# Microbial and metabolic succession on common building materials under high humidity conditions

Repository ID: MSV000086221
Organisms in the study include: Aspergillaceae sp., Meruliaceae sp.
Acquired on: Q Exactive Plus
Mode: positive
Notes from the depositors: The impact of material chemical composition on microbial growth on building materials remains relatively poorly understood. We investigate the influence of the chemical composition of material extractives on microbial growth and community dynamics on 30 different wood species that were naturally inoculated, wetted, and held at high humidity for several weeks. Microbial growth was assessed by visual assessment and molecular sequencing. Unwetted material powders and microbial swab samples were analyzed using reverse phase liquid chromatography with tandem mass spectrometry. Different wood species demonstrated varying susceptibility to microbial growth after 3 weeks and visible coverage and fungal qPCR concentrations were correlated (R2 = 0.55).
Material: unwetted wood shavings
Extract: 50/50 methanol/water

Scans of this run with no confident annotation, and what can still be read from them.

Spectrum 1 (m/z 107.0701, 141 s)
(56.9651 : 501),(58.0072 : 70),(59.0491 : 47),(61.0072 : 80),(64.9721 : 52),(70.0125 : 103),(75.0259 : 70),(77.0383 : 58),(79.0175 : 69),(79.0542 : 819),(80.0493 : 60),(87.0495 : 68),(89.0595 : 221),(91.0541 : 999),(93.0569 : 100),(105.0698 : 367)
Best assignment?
Composition C4H11O3+; not identified further. Some main peaks are unassigned, so the spectrum may be mixed.

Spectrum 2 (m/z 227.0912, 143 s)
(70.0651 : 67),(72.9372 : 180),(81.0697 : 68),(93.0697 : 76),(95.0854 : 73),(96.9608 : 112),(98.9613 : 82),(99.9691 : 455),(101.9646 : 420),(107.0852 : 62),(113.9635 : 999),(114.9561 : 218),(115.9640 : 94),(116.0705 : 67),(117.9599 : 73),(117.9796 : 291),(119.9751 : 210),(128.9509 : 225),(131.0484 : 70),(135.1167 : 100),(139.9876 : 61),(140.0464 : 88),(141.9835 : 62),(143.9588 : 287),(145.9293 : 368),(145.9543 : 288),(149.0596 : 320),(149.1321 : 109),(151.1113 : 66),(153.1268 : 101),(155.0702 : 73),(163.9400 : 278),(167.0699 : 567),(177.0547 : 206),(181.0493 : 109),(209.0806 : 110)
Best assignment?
C11H15O5+; most likely C11H14O5 as [M+H]+. No structure assigned. Some main peaks are unassigned, so the spectrum may be mixed.

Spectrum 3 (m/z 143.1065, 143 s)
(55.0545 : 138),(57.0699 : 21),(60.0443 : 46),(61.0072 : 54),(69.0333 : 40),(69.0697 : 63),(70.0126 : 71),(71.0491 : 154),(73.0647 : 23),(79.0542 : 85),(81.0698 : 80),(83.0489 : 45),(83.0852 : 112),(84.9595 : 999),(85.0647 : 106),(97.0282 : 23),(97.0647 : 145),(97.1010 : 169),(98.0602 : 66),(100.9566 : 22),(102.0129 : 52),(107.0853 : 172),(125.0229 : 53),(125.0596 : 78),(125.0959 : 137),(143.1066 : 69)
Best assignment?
C8H15O2+; most likely C8H14O2 as [M+H]+. No structure assigned. (p = 0.91).
Annotated peaks: m/z 143.1066 C8H15O2+ (precursor); m/z 125.0959 C8H13O+ (loss of H2O); m/z 107.0853 C8H11+ (loss of 2 H2O); m/z 97.1010 C7H13+ (loss of CH2O2); m/z 97.0647 C6H9O+ (loss of C2H6O); m/z 85.0647 C5H9O+ (loss of C3H6O); m/z 83.0852 C6H11+ (loss of C2H4O2); m/z 83.0489 C5H7O+ (loss of C3H8O); m/z 81.0698 C6H9+ (loss of C2H6O2); m/z 79.0542 C6H7+ (loss of C2H8O2); m/z 71.0491 C4H7O+ (loss of C4H8O); m/z 69.0697 C5H9+ (loss of C3H6O2); m/z 69.0333 C4H5O+ (loss of C4H10O); m/z 55.0545 C4H7+ (loss of C4H8O2)

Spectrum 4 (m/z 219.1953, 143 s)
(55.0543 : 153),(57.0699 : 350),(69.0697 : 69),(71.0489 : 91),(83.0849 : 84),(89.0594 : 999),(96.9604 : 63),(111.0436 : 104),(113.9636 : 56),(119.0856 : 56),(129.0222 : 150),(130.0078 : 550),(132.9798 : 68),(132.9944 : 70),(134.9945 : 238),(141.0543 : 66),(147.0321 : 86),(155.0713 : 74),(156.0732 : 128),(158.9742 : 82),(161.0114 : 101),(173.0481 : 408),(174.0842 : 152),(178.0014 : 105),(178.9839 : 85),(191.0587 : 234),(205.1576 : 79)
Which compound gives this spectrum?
C12H27O3+; most likely C12H26O3 as [M+H]+. No structure assigned.

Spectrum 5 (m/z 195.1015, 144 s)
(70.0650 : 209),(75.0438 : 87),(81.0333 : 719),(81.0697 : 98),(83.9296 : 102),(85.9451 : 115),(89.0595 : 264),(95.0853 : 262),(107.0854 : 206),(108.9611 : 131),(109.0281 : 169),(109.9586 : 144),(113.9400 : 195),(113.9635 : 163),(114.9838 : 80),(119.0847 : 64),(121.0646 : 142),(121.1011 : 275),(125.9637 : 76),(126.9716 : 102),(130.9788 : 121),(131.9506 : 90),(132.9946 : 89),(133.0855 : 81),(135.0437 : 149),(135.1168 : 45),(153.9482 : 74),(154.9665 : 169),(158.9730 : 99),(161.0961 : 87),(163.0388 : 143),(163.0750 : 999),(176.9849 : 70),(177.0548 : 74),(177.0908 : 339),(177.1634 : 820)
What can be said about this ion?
Precursor loses H2O to 177.0908, CH4O to 163.0750, C2H2O3 to 121.1011. Fragments with one fitting formula: 121.1011 C9H13+, 121.0646 C8H9O+, 119.0847 C9H11+, 109.0281 C6H5O2+, 107.0854 C8H11+, 95.0853 C7H11+, 89.0595 C4H9O2+, 81.0697 C6H9+, 81.0333 C5H5O+, 75.0438 C3H7O2+, 70.0650 C4H8N+.

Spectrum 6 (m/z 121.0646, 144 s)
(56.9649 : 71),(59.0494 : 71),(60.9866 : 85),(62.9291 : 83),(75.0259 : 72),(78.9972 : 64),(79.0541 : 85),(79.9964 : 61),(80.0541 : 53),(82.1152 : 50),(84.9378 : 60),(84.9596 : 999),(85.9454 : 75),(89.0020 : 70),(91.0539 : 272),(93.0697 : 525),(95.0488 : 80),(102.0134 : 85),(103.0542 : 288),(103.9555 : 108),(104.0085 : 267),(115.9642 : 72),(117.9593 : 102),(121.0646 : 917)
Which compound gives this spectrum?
Composition C8H9O+; not identified further. A better scan would help confirm this.

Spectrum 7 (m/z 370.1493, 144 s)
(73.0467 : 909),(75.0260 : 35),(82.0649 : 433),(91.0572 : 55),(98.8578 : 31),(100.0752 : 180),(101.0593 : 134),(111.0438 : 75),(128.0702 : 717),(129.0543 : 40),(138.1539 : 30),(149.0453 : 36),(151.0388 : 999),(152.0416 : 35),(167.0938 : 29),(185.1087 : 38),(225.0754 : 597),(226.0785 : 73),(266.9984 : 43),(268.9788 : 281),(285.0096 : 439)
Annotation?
Ion formula probably C17H24NO8+. (p = 0.63).
Annotated peaks: m/z 225.0754 C11H13O5+; m/z 151.0388 C8H7O3+; m/z 129.0543 C6H9O3+; m/z 128.0702 C6H10NO2+; m/z 111.0438 C6H7O2+; m/z 101.0593 C5H9O2+; m/z 100.0752 C5H10NO+; m/z 82.0649 C5H8N+

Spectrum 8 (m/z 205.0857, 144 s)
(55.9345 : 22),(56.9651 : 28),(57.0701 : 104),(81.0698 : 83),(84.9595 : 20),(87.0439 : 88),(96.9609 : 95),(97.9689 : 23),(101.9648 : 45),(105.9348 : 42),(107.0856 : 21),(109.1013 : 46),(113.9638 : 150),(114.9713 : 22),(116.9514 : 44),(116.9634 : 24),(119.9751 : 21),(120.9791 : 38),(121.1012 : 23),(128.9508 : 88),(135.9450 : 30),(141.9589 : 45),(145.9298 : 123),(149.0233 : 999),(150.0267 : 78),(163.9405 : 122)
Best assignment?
Tentatively Monobutyl phthalate, CCCCOC(=O)c1ccccc1C(=O)O or a related isomer (C12H14O4, [M+H-H2O]+). (p = 0.66).
Structure candidates for C12H14O4 [M+H-H2O]+, most likely first: Monobutyl phthalate, CCCCOC(=O)c1ccccc1C(=O)O: 0.26; something else: 0.74
Annotated peaks: m/z 149.0233 C8H5O3+ (loss of C4H8); m/z 87.0439 C4H7O2+; m/z 81.0698 C6H9+; m/z 57.0701 C4H9+

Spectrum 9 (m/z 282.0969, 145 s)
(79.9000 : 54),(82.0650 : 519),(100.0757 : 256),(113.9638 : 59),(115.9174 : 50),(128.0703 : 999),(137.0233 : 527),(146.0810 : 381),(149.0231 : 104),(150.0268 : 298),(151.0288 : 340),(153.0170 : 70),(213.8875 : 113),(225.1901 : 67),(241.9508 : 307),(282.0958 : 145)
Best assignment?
Ion formula probably C13H16NO6+. (p = 0.80).
Annotated peaks: m/z 282.0958 C13H16NO6+ (precursor); m/z 153.0170 C7H5O4+; m/z 149.0231 C8H5O3+; m/z 146.0810 C6H12NO3+; m/z 137.0233 C7H5O3+; m/z 128.0703 C6H10NO2+; m/z 100.0757 C5H10NO+; m/z 82.0650 C5H8N+

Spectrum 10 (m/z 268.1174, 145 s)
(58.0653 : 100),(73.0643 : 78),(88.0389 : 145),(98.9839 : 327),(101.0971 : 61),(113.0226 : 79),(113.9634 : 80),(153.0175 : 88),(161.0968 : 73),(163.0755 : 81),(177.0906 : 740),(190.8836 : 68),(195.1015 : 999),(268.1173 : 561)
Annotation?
Ion formula probably C13H18NO5+. Another ion of the same compound would help confirm this. (p = 0.89).
Annotated peaks: m/z 268.1173 C13H18NO5+ (precursor); m/z 195.1015 C11H15O3+ (loss of C2H3NO2); m/z 177.0906 C11H13O2+ (loss of C2H5NO3); m/z 163.0755 C10H11O2+; m/z 161.0968 C11H13O+; m/z 153.0175 C7H5O4+; m/z 113.0226 C5H5O3+; m/z 88.0389 C3H6NO2+; m/z 73.0643 C4H9O+; m/z 58.0653 C3H8N+

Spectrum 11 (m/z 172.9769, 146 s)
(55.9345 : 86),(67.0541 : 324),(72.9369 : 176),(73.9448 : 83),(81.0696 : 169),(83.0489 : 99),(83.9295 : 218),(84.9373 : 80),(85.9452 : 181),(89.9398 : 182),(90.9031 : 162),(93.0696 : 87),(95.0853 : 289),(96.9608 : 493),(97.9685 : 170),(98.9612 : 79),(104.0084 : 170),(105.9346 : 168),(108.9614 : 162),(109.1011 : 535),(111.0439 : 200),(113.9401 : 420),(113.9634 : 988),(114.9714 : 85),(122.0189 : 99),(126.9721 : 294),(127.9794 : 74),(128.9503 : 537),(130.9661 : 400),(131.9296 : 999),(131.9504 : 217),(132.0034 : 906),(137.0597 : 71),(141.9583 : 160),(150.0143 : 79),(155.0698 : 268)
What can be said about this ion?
Likely inorganic or metal-containing ion. (p = 0.80)

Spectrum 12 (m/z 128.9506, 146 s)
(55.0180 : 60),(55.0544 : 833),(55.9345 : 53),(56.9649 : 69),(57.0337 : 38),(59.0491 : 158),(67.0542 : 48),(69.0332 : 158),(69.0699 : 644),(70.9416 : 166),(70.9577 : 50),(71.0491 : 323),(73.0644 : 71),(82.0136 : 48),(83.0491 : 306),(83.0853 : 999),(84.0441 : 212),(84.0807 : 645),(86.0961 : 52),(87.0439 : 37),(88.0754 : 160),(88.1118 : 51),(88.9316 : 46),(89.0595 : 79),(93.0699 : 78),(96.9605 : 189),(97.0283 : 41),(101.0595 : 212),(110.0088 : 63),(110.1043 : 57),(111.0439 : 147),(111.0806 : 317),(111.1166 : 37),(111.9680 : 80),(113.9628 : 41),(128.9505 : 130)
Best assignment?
No annotation.

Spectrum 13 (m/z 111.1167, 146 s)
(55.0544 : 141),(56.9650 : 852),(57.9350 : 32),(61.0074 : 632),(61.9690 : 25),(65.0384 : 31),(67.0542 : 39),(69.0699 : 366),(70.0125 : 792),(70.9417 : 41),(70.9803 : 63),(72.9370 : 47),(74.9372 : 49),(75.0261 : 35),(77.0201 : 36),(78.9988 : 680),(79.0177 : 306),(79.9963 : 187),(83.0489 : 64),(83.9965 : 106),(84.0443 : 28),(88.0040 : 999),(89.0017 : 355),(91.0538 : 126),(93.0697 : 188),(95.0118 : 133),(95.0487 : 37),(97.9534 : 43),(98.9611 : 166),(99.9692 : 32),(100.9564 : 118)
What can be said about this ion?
Ion formula probably C8H15+. A better scan would help confirm this. Some main peaks are unassigned, so the spectrum may be mixed.

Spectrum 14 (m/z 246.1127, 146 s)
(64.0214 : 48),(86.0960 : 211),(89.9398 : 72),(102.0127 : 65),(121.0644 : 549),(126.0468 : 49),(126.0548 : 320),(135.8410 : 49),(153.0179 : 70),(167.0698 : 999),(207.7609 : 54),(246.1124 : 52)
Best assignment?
Ion formula probably C14H16NO3+. (p = 0.69).
Annotated peaks: m/z 246.1124 C14H16NO3+ (precursor); m/z 167.0698 C9H11O3+ (loss of C5H5N); m/z 126.0548 C6H8NO2+; m/z 121.0644 C8H9O+

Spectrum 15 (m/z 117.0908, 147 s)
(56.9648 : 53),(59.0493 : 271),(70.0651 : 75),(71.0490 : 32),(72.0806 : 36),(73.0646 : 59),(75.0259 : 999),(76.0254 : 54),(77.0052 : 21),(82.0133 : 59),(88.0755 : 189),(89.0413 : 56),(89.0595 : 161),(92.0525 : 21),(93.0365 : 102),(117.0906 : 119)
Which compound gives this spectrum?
Composition C6H13O2+; not identified further. A better scan would help confirm this. Some main peaks are unassigned, so the spectrum may be mixed.
